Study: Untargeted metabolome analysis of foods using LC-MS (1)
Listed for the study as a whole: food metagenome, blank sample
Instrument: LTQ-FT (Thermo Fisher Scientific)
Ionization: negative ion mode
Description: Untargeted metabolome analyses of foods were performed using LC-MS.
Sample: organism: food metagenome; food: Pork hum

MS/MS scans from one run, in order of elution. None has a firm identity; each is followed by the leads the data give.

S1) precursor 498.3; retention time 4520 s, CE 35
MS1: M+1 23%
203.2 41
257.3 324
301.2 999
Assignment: Tentative composition C25H41NO7P-. The call may need more than this one scan.

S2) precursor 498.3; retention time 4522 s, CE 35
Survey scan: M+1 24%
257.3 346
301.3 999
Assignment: Tentative composition C25H41NO7P-. The call may need more than this one scan.

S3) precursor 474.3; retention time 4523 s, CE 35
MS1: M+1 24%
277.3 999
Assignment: Tentative composition C23H41NO7P-. The call may need more than this one scan.

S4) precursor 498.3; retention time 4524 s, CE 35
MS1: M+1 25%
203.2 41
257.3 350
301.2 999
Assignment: A weak lead: LPE 20:5, C25H42NO7P, [M-H]-. The call may need more than this one scan.

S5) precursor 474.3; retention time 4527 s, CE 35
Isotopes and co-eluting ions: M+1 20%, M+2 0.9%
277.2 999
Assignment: A weak lead: LPE 18:3, C23H42NO7P, [M-H]-. The call may need more than this one scan.

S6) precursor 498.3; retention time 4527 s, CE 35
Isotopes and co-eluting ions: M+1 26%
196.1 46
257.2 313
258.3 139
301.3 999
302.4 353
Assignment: A weak lead: LPE 20:5, C25H42NO7P, [M-H]-. The call may need more than this one scan.

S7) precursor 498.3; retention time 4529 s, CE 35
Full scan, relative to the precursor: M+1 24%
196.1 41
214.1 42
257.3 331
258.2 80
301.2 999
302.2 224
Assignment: A weak lead: LPE 20:5, C25H42NO7P, [M-H]-. The call may need more than this one scan.

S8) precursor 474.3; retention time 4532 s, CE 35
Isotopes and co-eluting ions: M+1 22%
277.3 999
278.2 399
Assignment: Tentative composition C23H41NO7P-. The call may need more than this one scan.

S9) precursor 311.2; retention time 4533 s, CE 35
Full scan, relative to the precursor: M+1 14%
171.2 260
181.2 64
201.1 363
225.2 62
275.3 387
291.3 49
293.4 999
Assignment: Tentative composition C18H31O4-. The call may need more than this one scan.

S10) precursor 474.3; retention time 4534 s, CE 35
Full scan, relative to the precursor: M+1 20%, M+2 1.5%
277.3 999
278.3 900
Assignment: A weak lead: LPE 18:3, C23H42NO7P, [M-H]-. The call may need more than this one scan.

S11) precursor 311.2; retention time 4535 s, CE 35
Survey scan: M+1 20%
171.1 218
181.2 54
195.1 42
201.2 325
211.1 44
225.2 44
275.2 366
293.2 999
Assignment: Tentative composition C18H31O4-. The call may need more than this one scan.
Chance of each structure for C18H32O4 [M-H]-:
- CCCCCC1OC1CC1OC1CCCCCCCC(=O)O: 0.17
- something else: 0.83

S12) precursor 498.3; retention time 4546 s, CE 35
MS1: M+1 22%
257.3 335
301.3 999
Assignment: Tentative composition C25H41NO7P-. The call may need more than this one scan.

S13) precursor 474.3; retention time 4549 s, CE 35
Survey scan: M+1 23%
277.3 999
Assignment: A weak lead: LPE 18:3, C23H42NO7P, [M-H]-. The call may need more than this one scan.

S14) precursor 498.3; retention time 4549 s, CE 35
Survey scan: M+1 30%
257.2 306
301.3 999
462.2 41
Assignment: Tentative composition C25H41NO7P-. The call may need more than this one scan.

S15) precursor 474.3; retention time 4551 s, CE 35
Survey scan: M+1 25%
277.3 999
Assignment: Tentative composition C23H41NO7P-. The call may need more than this one scan.

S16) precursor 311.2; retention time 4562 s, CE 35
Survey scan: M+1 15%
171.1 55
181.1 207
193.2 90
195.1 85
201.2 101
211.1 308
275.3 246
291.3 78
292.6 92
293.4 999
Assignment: Tentative composition C18H31O4-. The call may need more than this one scan.

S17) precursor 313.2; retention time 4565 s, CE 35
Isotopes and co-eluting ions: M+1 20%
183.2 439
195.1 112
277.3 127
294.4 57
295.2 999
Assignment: Tentative composition C18H33O4-. The call may need more than this one scan.

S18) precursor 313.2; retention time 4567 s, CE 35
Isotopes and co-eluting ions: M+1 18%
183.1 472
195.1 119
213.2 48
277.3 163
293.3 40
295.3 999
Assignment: Tentative composition C18H33O4-. The call may need more than this one scan.

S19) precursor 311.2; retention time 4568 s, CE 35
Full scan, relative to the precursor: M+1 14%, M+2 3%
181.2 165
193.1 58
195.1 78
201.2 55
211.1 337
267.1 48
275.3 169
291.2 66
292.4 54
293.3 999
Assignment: Tentative composition C18H31O4-. The call may need more than this one scan.

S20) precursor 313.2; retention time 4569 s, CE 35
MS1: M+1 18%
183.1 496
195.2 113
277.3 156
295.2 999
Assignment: Tentative composition C18H33O4-. The call may need more than this one scan.

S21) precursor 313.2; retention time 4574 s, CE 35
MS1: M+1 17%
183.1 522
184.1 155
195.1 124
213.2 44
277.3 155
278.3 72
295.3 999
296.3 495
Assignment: Tentative composition C18H33O4-. The call may need more than this one scan.

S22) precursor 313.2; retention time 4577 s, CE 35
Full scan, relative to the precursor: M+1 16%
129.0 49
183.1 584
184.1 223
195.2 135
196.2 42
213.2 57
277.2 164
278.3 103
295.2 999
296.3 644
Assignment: Tentative composition C18H33O4-. The call may need more than this one scan.

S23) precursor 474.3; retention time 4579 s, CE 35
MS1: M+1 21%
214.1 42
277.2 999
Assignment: Tentative composition C23H41NO7P-. The call may need more than this one scan.

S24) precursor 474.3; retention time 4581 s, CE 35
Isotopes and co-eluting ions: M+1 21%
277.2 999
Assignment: A weak lead: LPE 18:3, C23H42NO7P, [M-H]-. The call may need more than this one scan.

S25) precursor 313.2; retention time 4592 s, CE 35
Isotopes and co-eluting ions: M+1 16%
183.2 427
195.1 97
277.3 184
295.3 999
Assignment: Tentative composition C18H33O4-. The call may need more than this one scan.

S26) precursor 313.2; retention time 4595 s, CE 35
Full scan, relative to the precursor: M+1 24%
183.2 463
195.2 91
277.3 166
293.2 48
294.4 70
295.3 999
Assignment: Tentative composition C18H33O4-. The call may need more than this one scan.

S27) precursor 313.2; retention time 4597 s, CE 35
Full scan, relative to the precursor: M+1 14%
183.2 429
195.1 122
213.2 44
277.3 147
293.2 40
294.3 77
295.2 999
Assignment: Tentative composition C18H33O4-. The call may need more than this one scan.

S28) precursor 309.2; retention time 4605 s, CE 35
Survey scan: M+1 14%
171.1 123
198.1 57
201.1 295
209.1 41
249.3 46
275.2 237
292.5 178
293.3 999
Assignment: Tentative composition C18H29O4-. The call may need more than this one scan.

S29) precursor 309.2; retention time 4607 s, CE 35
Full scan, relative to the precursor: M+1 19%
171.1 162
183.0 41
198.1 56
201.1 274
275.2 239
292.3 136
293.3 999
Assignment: Tentative composition C18H29O4-. The call may need more than this one scan.

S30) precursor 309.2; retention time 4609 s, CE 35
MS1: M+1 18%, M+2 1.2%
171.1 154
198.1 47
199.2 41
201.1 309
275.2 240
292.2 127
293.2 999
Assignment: Tentative composition C18H29O4-. The call may need more than this one scan.

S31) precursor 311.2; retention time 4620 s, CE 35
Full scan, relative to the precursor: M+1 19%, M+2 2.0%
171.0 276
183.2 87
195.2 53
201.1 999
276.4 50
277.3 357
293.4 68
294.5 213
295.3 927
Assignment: Tentative composition C18H31O4-. The call may need more than this one scan.

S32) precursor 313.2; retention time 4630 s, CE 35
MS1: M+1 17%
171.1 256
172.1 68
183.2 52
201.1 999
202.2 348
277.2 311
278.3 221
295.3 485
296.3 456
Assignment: Tentative composition C18H33O4-. The call may need more than this one scan.

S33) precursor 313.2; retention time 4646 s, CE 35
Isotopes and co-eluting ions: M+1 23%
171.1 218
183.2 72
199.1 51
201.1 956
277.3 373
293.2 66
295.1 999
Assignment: Tentative composition C18H33O4-. The call may need more than this one scan.

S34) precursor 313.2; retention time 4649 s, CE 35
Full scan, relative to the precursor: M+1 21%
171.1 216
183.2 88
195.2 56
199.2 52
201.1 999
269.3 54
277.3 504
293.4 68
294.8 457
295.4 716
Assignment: Tentative composition C18H33O4-. The call may need more than this one scan.
